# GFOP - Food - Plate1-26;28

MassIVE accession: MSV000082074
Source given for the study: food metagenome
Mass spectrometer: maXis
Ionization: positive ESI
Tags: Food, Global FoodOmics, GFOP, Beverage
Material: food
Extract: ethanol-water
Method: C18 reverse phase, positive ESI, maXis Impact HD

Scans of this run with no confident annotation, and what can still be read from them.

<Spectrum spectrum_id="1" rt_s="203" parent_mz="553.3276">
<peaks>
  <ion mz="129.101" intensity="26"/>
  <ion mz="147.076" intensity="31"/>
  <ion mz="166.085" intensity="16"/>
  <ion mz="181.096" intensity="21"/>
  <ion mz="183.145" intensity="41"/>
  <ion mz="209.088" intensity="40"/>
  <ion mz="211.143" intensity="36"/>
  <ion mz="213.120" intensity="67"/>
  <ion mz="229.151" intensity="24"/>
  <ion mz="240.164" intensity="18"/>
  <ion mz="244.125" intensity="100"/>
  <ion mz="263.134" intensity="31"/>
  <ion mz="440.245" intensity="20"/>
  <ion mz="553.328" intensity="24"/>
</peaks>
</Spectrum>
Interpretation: Small ions: 147.076 C5H11N2O3+.

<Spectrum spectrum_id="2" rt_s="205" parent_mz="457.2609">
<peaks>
  <ion mz="116.069" intensity="55"/>
  <ion mz="169.132" intensity="30" ann="C9H17N2O+"/>
  <ion mz="181.096" intensity="39" ann="C9H13N2O2+"/>
  <ion mz="182.127" intensity="34" ann="C9H16N3O+"/>
  <ion mz="183.110" intensity="56"/>
  <ion mz="197.127" intensity="24" ann="C10H17N2O2+"/>
  <ion mz="199.105" intensity="20"/>
  <ion mz="200.137" intensity="74"/>
  <ion mz="209.091" intensity="32" ann="C10H13N2O3+"/>
  <ion mz="210.121" intensity="24"/>
  <ion mz="213.121" intensity="100" ann="C10H17N2O3+"/>
  <ion mz="215.135" intensity="51"/>
  <ion mz="228.130" intensity="26"/>
  <ion mz="229.150" intensity="65"/>
</peaks>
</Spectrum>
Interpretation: Ion C21H37N4O7+, likely [M+H]+ of C21H36N4O7; structure open. This scan alone may not settle the call.

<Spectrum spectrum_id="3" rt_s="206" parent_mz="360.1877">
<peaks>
  <ion mz="70.065" intensity="23" ann="C4H8N+"/>
  <ion mz="98.059" intensity="3"/>
  <ion mz="103.053" intensity="3"/>
  <ion mz="116.069" intensity="28" ann="C5H10NO2+"/>
  <ion mz="117.073" intensity="1"/>
  <ion mz="120.079" intensity="79" ann="C8H10N+"/>
  <ion mz="121.083" intensity="6"/>
  <ion mz="169.132" intensity="2"/>
  <ion mz="213.121" intensity="100"/>
  <ion mz="214.123" intensity="8"/>
  <ion mz="217.131" intensity="23" ann="C13H17N2O+"/>
  <ion mz="218.134" intensity="2"/>
  <ion mz="245.125" intensity="7"/>
  <ion mz="263.134" intensity="2"/>
</peaks>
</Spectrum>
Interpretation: The ion is C19H26N3O4+. Class: Polypeptides.

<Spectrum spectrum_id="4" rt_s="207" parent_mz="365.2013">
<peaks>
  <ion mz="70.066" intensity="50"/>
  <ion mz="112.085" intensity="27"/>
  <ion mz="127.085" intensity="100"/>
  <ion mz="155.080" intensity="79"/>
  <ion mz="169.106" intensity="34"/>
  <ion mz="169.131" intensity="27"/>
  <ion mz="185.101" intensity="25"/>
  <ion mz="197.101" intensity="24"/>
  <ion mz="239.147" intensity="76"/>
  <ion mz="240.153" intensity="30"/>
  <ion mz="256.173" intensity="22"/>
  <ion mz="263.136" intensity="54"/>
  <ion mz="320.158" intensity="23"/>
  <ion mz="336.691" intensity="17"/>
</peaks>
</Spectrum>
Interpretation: Small ions: 70.066 C4H8N+. Possible markers: 70.066 (proline immonium).

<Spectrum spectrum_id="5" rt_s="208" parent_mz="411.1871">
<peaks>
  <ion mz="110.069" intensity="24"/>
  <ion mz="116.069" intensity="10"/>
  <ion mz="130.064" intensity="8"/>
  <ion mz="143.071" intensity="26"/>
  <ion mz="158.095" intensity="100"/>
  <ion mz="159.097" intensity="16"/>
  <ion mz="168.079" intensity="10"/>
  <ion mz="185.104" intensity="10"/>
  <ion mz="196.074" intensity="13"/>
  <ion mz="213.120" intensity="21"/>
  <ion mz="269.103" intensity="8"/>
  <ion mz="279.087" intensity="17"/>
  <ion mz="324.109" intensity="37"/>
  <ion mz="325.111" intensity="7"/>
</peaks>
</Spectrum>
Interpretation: Small ions: 116.069 C5H10NO2+.

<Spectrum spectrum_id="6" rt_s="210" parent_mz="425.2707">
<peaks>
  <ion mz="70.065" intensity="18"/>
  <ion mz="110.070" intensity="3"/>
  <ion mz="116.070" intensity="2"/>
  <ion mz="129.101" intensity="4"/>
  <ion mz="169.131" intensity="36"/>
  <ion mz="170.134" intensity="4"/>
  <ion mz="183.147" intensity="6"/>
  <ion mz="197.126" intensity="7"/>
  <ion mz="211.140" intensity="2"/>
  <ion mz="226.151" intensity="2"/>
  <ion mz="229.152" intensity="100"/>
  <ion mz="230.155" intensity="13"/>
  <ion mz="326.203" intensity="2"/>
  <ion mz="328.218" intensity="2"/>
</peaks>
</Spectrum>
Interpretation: Ion C21H37N4O5+, likely [M+H]+ of C21H36N4O5; structure open. Much of the strong signal is not assigned to this ion.

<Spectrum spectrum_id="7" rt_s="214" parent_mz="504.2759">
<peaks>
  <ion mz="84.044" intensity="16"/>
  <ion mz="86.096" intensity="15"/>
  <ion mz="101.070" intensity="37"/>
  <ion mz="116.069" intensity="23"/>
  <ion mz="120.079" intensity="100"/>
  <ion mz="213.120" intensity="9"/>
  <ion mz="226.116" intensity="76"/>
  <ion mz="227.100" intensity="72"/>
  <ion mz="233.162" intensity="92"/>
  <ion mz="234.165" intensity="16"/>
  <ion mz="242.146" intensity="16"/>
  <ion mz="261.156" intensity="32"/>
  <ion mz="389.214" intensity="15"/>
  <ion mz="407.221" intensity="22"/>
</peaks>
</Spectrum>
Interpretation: Small ions: 116.069 C5H10NO2+, 101.070 C4H9N2O+, 86.096 C5H12N+, 84.044 C4H6NO+. Possible markers: 86.096 (leucine or isoleucine immonium), 84.044 (glutamate or glutamine fragment).

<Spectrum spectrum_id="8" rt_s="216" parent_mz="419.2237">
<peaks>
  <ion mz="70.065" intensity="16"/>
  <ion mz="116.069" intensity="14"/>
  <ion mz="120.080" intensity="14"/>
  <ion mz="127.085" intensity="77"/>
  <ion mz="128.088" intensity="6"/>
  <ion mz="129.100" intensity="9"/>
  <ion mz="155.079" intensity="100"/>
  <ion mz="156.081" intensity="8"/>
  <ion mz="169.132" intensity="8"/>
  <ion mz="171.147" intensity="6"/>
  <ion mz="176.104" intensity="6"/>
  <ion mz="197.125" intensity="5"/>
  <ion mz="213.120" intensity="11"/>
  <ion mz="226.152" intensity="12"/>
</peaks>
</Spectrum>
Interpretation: Small ions: 116.069 C5H10NO2+, 70.065 C4H8N+. Possible markers: 70.065 (proline immonium).

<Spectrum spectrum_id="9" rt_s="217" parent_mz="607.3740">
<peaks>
  <ion mz="116.069" intensity="5"/>
  <ion mz="169.131" intensity="29"/>
  <ion mz="197.126" intensity="74" ann="C8H15N5O+•"/>
  <ion mz="198.129" intensity="9"/>
  <ion mz="213.120" intensity="100" ann="C8H15N5O2+•"/>
  <ion mz="214.124" intensity="12"/>
  <ion mz="296.193" intensity="89" ann="C10H26N5O5+"/>
  <ion mz="297.196" intensity="16"/>
  <ion mz="312.188" intensity="5" ann="C10H26N5O6+"/>
  <ion mz="367.266" intensity="12"/>
  <ion mz="395.261" intensity="32" ann="C15H35N6O6+"/>
  <ion mz="396.264" intensity="8"/>
  <ion mz="492.312" intensity="4"/>
  <ion mz="607.373" intensity="7" ann="C30H51N6O7+ precursor"/>
</peaks>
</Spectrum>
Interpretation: [M+H]+ of C30H50N6O7; a weak lead is CC(C)C(NC(=O)C1CCCN1)C(=O)NC(C(=O)NC(C(=O)N1CCCC1C(=O)N1CCCC1C(=O)O)C(C)C)C(C)C or something close to it. Class: Polypeptides.
Structure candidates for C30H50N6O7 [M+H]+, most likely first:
- 0.65 CC(C)C(NC(=O)C1CCCN1)C(=O)NC(C(=O)NC(C(=O)N1CCCC1C(=O)N1CCCC1C(=O)O)C(C)C)C(C)C
- 0.04 CC(C)C(N)C(=O)N1CCCC1C(=O)NC(C(=O)NC(C(=O)N1CCCC1C(=O)N1CCCC1C(=O)O)C(C)C)C(C)C (in silico)
- 0.31 something else

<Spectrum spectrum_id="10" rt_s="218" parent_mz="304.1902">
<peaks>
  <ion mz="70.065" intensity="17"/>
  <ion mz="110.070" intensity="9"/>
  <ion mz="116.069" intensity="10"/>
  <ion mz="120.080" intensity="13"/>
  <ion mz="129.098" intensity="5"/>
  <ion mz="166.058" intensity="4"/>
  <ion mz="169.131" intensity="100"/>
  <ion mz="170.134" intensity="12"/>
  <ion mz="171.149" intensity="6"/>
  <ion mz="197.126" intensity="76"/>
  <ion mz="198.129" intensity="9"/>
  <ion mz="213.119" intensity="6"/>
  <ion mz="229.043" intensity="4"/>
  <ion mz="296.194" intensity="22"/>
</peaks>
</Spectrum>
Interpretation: Small ions: 116.069 C5H10NO2+, 70.065 C4H8N+. Possible markers: 70.065 (proline immonium).

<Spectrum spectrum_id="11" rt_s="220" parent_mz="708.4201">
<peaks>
  <ion mz="197.126" intensity="15"/>
  <ion mz="199.106" intensity="11"/>
  <ion mz="213.121" intensity="81" ann="C8H15N5O2+•"/>
  <ion mz="296.193" intensity="17"/>
  <ion mz="298.172" intensity="56" ann="C9H24N5O6+"/>
  <ion mz="299.175" intensity="10"/>
  <ion mz="369.246" intensity="18"/>
  <ion mz="397.240" intensity="100"/>
  <ion mz="398.244" intensity="22"/>
  <ion mz="468.313" intensity="18"/>
  <ion mz="478.297" intensity="14"/>
  <ion mz="496.307" intensity="99"/>
  <ion mz="497.310" intensity="27"/>
  <ion mz="708.420" intensity="24" ann="C34H58N7O9+ precursor"/>
</peaks>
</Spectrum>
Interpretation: [M+H]+ of C34H57N7O9; probably CC(C)C(NC(=O)C(NC(=O)C1CCCN1C(=O)C(N)C(C)O)C(C)C)C(=O)NC(C(=O)N1CCCC1C(=O)N1CCCC1C(=O)O)C(C)C or a near isomer. Class: Polypeptides.
Structure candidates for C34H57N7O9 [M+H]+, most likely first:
- 0.79 CC(C)C(NC(=O)C(NC(=O)C1CCCN1C(=O)C(N)C(C)O)C(C)C)C(=O)NC(C(=O)N1CCCC1C(=O)N1CCCC1C(=O)O)C(C)C
- 0.21 something else

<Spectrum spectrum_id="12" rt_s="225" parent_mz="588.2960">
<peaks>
  <ion mz="70.066" intensity="10" ann="C4H8N+"/>
  <ion mz="166.084" intensity="29"/>
  <ion mz="169.131" intensity="89"/>
  <ion mz="170.134" intensity="10"/>
  <ion mz="181.095" intensity="16"/>
  <ion mz="197.126" intensity="75" ann="C8H15N5O+•"/>
  <ion mz="209.089" intensity="23"/>
  <ion mz="263.135" intensity="100"/>
  <ion mz="264.139" intensity="16"/>
  <ion mz="326.166" intensity="63" ann="C10H24N5O7+"/>
  <ion mz="327.170" intensity="14"/>
  <ion mz="374.165" intensity="12" ann="C14H24N5O7+"/>
  <ion mz="392.177" intensity="11" ann="C14H26N5O8+"/>
  <ion mz="588.295" intensity="27" ann="C29H42N5O8+ precursor"/>
</peaks>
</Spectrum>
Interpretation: [M+H]+ of C29H41N5O8; probably CC(C)C(NC(=O)C1CCCN1)C(=O)NC(CCC(=O)O)C(=O)N1CCCC1C(=O)NC(Cc1ccccc1)C(=O)O or a near isomer. Class: Polypeptides.
Structure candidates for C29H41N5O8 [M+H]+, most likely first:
- 0.79 CC(C)C(NC(=O)C1CCCN1)C(=O)NC(CCC(=O)O)C(=O)N1CCCC1C(=O)NC(Cc1ccccc1)C(=O)O
- 0.21 something else

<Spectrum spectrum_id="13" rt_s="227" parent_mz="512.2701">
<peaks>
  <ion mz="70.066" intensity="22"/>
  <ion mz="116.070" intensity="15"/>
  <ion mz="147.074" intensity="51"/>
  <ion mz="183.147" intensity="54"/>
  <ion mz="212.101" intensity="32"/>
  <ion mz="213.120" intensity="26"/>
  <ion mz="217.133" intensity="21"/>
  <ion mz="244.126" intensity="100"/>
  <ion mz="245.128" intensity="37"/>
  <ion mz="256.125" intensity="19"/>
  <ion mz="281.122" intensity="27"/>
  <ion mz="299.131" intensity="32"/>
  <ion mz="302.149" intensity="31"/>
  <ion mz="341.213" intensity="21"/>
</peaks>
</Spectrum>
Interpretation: Small ions: 116.070 C5H10NO2+, 70.066 C4H8N+. Possible markers: 70.066 (proline immonium).

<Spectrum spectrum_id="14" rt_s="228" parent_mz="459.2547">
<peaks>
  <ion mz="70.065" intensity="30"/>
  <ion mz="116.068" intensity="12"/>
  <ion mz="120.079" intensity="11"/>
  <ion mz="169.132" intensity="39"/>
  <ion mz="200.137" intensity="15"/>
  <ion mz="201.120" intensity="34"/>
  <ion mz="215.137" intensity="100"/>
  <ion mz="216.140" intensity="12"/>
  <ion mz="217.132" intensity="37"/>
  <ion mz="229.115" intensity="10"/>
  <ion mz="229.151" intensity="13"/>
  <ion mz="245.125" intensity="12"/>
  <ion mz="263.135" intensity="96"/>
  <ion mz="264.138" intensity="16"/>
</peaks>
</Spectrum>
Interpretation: Small ions: 70.065 C4H8N+. Possible markers: 70.065 (proline immonium).

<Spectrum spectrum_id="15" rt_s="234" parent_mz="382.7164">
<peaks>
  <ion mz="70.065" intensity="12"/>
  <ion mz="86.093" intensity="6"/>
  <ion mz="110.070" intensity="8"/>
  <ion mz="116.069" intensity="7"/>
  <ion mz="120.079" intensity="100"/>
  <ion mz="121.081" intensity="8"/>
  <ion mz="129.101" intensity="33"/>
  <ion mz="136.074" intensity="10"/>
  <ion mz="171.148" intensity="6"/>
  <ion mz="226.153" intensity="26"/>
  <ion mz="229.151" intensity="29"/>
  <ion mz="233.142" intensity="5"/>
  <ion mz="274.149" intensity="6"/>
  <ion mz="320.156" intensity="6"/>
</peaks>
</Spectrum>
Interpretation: Small ions: 70.065 C4H8N+.

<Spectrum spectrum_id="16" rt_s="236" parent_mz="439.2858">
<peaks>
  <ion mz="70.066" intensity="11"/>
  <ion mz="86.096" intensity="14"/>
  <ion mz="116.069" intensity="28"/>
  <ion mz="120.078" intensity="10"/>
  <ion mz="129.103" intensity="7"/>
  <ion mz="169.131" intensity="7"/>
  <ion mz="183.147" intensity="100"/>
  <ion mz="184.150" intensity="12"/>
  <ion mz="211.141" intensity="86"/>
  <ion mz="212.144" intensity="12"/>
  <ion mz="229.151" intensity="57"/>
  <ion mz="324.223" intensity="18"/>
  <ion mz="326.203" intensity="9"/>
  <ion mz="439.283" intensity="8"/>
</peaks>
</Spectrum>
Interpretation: Small ions: 129.103 C6H13N2O+, 86.096 C5H12N+.

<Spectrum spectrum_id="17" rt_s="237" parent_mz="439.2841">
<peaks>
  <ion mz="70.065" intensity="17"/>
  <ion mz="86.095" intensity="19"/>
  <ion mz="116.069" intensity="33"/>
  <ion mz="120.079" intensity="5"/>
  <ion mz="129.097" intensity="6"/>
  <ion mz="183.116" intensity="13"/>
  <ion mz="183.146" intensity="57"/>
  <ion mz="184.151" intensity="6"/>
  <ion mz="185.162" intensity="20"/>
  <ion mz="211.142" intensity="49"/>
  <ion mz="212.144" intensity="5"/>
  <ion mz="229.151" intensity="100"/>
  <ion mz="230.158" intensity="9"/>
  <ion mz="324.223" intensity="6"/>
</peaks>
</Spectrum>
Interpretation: Small ions: 86.095 C5H12N+, 70.065 C4H8N+. Possible markers: 86.095 (leucine or isoleucine immonium), 70.065 (proline immonium).

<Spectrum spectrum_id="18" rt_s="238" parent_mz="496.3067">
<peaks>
  <ion mz="70.065" intensity="10" ann="C4H8N+"/>
  <ion mz="86.095" intensity="2"/>
  <ion mz="127.085" intensity="41"/>
  <ion mz="128.087" intensity="3"/>
  <ion mz="155.079" intensity="64" ann="C5H9N5O+•"/>
  <ion mz="156.082" intensity="6"/>
  <ion mz="169.132" intensity="2"/>
  <ion mz="183.147" intensity="4"/>
  <ion mz="229.152" intensity="100"/>
  <ion mz="230.155" intensity="14"/>
  <ion mz="231.158" intensity="1"/>
  <ion mz="240.168" intensity="5" ann="C7H22N5O4+"/>
  <ion mz="250.152" intensity="4"/>
  <ion mz="268.162" intensity="3"/>
</peaks>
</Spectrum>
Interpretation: Ion formula probably C24H42N5O6+. Class: Polypeptides.

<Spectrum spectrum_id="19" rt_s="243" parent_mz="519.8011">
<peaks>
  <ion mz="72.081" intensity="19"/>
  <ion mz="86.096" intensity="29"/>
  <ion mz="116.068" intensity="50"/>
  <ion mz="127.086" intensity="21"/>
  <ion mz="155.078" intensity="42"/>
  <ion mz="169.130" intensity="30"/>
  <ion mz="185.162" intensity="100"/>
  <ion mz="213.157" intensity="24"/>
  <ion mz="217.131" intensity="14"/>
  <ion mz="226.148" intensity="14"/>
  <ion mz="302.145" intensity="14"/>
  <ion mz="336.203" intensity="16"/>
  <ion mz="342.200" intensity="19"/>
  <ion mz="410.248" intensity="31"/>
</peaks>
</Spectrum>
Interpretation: Small ions: 86.096 C5H12N+, 72.081 C4H10N+. Possible markers: 86.096 (leucine or isoleucine immonium).

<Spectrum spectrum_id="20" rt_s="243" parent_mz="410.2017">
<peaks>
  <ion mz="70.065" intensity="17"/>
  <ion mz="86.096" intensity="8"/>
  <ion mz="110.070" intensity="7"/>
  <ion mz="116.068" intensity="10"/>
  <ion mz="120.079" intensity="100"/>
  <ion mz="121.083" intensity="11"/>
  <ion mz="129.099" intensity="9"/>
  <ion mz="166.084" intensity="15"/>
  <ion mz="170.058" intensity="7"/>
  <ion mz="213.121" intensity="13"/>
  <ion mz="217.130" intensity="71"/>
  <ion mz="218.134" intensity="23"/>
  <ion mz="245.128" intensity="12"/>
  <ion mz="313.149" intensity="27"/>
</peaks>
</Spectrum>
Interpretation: Small ions: 86.096 C5H12N+, 70.065 C4H8N+. Possible markers: 70.065 (proline immonium).

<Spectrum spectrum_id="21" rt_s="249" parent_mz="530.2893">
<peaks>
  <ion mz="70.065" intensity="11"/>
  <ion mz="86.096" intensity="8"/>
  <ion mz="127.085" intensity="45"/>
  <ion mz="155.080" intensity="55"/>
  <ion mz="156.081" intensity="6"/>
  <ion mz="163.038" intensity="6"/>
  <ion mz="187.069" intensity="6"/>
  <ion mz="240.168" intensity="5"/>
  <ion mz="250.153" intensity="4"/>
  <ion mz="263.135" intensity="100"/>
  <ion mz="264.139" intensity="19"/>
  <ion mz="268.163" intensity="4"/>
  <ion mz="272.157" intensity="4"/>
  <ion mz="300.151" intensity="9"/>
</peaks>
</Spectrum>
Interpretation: Small ions: 86.096 C5H12N+, 70.065 C4H8N+.

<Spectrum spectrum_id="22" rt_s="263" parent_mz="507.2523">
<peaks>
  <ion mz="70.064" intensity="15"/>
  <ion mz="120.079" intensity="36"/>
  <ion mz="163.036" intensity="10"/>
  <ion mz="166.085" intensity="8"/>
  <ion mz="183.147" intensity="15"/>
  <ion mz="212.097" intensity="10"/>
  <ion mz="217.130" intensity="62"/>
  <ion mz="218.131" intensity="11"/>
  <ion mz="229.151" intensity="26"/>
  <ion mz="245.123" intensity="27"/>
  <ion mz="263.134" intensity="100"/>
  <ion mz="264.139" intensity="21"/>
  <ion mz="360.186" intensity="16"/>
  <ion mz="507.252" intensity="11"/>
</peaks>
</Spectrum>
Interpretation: Precursor loses C12H20O10 to 183.147. Small ions: 70.064 C4H8N+. Possible markers: 70.064 (proline immonium).

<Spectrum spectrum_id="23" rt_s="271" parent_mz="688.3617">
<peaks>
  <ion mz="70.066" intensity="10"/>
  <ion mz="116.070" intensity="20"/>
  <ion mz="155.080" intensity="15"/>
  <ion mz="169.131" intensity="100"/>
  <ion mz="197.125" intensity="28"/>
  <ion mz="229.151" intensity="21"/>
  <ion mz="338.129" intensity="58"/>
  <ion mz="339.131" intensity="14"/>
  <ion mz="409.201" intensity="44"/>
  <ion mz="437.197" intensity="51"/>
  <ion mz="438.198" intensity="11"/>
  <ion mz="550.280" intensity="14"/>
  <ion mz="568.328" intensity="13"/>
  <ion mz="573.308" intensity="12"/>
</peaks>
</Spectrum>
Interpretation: Small ions: 116.070 C5H10NO2+, 70.066 C4H8N+.

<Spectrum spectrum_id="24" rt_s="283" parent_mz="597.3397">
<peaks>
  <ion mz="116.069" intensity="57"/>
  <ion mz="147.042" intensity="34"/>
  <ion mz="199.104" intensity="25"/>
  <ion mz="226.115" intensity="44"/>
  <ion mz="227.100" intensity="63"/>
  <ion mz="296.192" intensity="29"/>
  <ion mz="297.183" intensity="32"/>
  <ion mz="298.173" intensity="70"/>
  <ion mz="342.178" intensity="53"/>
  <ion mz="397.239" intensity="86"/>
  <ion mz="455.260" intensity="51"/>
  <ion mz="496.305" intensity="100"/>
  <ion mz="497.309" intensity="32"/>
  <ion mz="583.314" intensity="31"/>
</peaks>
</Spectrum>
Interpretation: Unknown.

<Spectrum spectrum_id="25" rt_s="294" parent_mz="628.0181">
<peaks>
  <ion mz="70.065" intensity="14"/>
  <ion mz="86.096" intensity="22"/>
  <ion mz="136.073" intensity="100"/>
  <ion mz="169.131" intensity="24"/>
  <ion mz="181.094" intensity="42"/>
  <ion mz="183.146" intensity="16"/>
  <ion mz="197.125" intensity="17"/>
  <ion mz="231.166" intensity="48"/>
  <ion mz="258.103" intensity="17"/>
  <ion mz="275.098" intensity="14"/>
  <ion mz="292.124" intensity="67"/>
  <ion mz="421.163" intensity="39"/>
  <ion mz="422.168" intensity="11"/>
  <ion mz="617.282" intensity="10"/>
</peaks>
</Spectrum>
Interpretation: Small ions: 86.096 C5H12N+, 70.065 C4H8N+. Possible markers: 86.096 (leucine or isoleucine immonium).

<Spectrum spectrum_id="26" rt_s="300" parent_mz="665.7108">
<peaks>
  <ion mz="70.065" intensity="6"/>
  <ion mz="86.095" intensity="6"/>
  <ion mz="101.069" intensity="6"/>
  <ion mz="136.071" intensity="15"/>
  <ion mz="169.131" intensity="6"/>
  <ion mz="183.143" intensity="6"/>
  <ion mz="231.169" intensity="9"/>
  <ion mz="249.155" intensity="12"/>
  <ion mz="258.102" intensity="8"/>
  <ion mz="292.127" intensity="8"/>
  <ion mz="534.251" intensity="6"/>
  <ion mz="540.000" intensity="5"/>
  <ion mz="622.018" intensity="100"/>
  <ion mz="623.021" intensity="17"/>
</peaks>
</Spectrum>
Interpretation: Small ions: 101.069 C4H9N2O+, 86.095 C5H12N+, 70.065 C4H8N+.

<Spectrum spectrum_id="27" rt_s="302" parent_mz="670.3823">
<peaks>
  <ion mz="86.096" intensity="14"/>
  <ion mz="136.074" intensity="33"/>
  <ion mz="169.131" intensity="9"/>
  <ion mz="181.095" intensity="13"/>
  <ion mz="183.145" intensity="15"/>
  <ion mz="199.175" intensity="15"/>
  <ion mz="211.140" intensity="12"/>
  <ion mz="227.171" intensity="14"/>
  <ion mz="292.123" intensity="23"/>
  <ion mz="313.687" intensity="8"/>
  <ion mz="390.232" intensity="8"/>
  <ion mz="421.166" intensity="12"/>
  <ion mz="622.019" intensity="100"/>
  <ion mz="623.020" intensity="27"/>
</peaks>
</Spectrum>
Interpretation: Small ions: 86.096 C5H12N+.

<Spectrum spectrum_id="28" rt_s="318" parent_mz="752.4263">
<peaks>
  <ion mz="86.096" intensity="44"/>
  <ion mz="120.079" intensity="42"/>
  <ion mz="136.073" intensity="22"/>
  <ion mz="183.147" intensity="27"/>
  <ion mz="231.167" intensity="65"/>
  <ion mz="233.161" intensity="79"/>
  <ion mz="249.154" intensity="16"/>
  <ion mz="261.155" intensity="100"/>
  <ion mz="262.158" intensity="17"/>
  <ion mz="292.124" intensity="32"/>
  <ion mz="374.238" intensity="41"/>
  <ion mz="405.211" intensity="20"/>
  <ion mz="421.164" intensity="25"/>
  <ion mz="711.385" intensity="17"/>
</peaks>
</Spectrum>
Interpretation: Small ions: 86.096 C5H12N+. Possible markers: 86.096 (leucine or isoleucine immonium).

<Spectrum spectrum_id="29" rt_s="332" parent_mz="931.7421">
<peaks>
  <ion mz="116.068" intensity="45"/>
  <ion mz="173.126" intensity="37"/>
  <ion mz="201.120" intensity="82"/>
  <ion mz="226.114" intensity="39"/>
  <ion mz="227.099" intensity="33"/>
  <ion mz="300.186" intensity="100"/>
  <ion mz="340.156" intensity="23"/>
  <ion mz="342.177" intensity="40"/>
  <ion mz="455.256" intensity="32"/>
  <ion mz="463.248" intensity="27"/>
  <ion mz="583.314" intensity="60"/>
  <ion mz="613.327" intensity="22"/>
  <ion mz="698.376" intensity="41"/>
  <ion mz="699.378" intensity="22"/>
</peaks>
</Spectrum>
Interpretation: No annotation.
